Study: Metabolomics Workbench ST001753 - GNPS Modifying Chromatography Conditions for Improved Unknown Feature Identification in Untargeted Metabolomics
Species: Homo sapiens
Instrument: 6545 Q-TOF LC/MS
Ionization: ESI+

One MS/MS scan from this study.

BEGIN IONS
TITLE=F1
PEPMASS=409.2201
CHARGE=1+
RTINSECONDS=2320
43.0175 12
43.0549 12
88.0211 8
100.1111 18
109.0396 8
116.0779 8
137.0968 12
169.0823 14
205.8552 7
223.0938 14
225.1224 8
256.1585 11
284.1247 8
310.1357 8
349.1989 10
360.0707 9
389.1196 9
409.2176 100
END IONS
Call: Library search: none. Formula: undetermined. Neutral losses: C2H4O2 to 349.1989. Fragments with one fitting formula: 109.0396 C5H5N2O+, 100.1111 C6H14N+, 43.0549 C3H7+, 43.0175 C2H3O+.
